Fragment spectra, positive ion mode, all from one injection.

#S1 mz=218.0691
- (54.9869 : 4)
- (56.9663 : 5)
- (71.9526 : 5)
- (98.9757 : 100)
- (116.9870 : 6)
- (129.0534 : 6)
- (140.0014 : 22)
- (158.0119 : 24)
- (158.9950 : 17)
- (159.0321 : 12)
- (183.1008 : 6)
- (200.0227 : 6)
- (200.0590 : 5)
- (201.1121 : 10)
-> Probably not a sample metabolite as such: calcium adduct ion, CaC7H16NO4+. Confidence 0.62. tR 0.2 min.

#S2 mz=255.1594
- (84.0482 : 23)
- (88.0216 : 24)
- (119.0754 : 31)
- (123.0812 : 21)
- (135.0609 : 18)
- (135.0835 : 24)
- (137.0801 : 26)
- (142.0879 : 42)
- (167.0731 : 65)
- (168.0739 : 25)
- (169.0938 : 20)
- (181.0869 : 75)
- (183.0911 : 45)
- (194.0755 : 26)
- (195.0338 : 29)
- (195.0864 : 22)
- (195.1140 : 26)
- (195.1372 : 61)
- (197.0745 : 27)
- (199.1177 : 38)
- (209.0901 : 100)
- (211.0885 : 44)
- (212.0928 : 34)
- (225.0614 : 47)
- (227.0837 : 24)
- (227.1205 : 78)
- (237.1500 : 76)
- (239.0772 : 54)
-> Best ion formula, uncertain: C14H23O4+. Possibly formed in the source. tR 0.5 min.

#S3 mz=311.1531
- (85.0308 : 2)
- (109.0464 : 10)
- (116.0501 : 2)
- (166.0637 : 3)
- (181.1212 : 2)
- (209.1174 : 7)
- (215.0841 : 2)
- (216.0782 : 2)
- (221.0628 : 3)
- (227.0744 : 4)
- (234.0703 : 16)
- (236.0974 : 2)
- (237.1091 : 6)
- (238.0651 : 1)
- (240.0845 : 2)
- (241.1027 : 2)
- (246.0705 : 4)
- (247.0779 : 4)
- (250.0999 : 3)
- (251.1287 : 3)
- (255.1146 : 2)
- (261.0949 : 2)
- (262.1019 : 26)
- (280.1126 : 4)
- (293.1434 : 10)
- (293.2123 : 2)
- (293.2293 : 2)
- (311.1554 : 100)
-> [M+H]+ of C19H19FN2O, probably N-desmethyl-citalopram, CNCCCC1(c2ccc(F)cc2)OCc2cc(C#N)ccc21. Confidence 0.81. tR 0.5 min.
Ranked candidates for C19H19FN2O [M+H]+: N-desmethyl-citalopram, CNCCCC1(c2ccc(F)cc2)OCc2cc(C#N)ccc21: 81%; [C-]#[N+]c1ccc2c(c1)COC2(CCCNC)c1ccc(F)cc1: 14%; not listed: 5%
Peak assignments: 215.0841 C17H11+ (C2H9FN2O lost); 221.0628 C15H8FN+•; 227.0744 C14H10FNO+•; 234.0703 C16H9FN+ (C3H11NO lost); 237.1091 C17H14F+ (C2H6N2O lost); 238.0651 C15H9FNO+ (C4H11N lost); 241.1027 C16H14FO+ (C3H6N2 lost); 247.0779 C17H10FN+•; 262.1019 C18H13FN+ (CH7NO lost); 280.1126 C18H15FNO+ (CH5N lost); 293.1434 C19H18FN2+ (H2O lost); 311.1554 C19H20FN2O+ precursor

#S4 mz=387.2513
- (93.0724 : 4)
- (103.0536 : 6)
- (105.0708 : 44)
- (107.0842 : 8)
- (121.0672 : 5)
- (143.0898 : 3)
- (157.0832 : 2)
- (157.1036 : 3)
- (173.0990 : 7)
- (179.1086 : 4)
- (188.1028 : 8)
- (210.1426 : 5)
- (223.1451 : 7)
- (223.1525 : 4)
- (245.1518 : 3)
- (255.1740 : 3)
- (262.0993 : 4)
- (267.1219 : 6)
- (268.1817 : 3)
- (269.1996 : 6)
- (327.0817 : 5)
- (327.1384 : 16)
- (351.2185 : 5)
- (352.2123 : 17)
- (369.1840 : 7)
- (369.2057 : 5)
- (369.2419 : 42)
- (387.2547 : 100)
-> Likely formula C24H34O4 ([M+H]+, ion C24H35O4+). tR 0.5 min.

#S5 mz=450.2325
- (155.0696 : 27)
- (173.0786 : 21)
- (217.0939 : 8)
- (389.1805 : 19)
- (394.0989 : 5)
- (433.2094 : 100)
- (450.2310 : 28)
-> [M+NH4]+ of C20H32O10, probably 1,4,7,14,17,20-hexaoxacyclohexacosane-8,13,21,26-tetrone, O=C1CCCCC(=O)OCCOCCOC(=O)CCCCC(=O)OCCOCCO1. Confidence 0.73. tR 0.5 min.
Ranked candidates for C20H32O10 [M+NH4]+: 1,4,7,14,17,20-hexaoxacyclohexacosane-8,13,21,26-tetrone, O=C1CCCCC(=O)OCCOCCOC(=O)CCCCC(=O)OCCOCCO1: 73%; not listed: 27%
Peak assignments: 155.0696 C8H11O3+; 389.1805 C18H29O9+ (C2H7NO lost); 433.2094 C20H33O10+ (NH3 lost); 450.2310 C20H36NO10+ precursor

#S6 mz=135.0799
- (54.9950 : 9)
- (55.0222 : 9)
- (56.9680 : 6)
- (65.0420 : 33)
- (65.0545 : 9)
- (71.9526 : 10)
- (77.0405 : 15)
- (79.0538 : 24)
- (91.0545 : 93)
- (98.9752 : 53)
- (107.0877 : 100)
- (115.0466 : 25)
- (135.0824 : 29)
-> Best ion formula, uncertain: C9H11O+. Possibly formed in the source. tR 0.5 min.

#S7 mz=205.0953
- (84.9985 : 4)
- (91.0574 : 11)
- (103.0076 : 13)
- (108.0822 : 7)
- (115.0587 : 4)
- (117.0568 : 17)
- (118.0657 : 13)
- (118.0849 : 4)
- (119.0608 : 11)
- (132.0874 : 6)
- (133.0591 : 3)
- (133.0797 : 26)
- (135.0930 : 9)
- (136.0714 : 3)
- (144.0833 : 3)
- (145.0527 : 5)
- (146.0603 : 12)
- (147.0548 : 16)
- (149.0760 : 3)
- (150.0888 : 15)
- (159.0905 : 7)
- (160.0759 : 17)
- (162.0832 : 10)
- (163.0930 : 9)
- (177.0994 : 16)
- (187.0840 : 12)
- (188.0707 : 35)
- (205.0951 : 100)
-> Neutral losses: CH2O2 to 159.0905. tR 0.5 min.

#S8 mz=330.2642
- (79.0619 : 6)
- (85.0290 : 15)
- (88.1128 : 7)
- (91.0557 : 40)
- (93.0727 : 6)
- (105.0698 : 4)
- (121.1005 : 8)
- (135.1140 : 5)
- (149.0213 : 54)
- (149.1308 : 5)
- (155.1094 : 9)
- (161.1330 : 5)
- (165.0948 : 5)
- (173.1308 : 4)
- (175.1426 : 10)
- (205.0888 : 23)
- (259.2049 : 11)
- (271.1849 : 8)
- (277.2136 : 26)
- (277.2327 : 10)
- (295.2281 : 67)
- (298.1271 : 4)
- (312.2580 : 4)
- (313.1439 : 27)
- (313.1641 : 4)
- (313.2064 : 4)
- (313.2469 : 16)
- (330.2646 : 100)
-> Neutral losses: H2O + NH3 to 295.2281. Small ions: 121.1005 C9H13+, 105.0698 C8H9+, 88.1128 C5H14N+, 85.0290 C4H5O2+. tR 0.5 min.

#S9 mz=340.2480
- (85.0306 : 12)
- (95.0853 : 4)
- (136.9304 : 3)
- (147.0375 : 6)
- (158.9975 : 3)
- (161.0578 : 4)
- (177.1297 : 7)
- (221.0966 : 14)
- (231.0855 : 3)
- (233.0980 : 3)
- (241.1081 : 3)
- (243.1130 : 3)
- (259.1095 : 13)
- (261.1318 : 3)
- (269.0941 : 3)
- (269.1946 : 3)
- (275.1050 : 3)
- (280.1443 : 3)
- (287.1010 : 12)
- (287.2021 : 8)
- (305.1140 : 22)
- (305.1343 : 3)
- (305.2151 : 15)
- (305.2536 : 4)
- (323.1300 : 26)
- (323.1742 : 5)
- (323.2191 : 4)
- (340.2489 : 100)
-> Best ion formula, uncertain: C19H34NO4+. tR 0.5 min.

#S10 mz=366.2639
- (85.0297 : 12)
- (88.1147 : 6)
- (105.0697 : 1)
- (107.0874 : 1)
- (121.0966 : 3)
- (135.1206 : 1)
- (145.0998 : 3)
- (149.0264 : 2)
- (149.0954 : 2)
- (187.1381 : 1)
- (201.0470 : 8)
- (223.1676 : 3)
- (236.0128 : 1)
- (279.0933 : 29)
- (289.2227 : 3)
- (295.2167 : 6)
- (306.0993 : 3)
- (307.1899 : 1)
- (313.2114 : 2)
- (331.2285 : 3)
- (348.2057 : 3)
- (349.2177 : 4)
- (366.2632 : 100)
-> Neutral losses: H2O + NH3 to 331.2285. Small ions: 121.0966 C4H13N2O2+. tR 0.5 min.

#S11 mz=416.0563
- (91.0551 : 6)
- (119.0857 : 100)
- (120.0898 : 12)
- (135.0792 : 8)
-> Small ions: 119.0857 C9H11+, 91.0551 C7H7+. tR 0.6 min.

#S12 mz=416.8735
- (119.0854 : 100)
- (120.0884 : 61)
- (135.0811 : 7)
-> Small ions: 135.0811 C9H11O+, 119.0854 C9H11+. tR 0.6 min.

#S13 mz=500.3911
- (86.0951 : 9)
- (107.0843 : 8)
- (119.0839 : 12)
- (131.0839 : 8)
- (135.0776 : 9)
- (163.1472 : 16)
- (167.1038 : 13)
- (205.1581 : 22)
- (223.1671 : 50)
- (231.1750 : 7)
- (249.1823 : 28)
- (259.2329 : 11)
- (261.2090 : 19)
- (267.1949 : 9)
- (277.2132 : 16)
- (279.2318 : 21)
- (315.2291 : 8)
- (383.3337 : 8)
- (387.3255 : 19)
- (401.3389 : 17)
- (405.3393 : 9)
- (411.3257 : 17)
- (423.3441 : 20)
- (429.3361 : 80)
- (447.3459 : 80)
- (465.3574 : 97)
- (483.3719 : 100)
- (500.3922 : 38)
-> Best ion formula, uncertain: C28H54NO6+. Confidence 0.65. tR 0.7 min.
Peak assignments: 163.1472 C12H19+; 205.1581 C14H21O+; 231.1750 C16H23O+; 261.2090 C17H27NO+•; 267.1949 C16H27O3+; 279.2318 C18H31O2+; 387.3255 C26H43O2+ (C2H11NO4 lost); 401.3389 C27H45O2+ (CH9NO4 lost); 411.3257 C28H43O2+ (H11NO4 lost); 423.3441 C26H47O4+ (C2H7NO2 lost); 429.3361 C28H45O3+ (H9NO3 lost); 447.3459 C28H47O4+ (2 H2O + NH3 lost); 465.3574 C28H49O5+ (H2O + NH3 lost); 500.3922 C28H54NO6+ precursor

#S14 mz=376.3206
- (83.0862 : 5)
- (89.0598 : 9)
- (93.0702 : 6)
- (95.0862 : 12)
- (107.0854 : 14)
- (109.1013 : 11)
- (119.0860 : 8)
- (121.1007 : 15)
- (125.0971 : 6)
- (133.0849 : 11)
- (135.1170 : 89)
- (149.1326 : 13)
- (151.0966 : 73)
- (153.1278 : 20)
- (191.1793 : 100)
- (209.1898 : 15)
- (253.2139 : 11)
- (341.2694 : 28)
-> Small ions: 153.1278 C10H17O+, 149.1326 C11H17+, 135.1170 C10H15+, 125.0971 C8H13O+, 121.1007 C9H13+, 119.0860 C9H11+, 109.1013 C8H13+, 107.0854 C8H11+, 95.0862 C7H11+, 93.0702 C7H9+, 89.0598 C4H9O2+. tR 0.8 min.

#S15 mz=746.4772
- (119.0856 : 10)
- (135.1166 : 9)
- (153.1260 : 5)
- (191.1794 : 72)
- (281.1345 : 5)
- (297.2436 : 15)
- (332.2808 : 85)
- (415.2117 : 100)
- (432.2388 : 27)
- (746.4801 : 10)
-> Small ions: 135.1166 C10H15+, 119.0856 C9H11+. tR 0.9 min.

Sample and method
Organism: Homo sapiens
Material: plasma
Clinical group: metabolic syndrome
Time: visit 4
Data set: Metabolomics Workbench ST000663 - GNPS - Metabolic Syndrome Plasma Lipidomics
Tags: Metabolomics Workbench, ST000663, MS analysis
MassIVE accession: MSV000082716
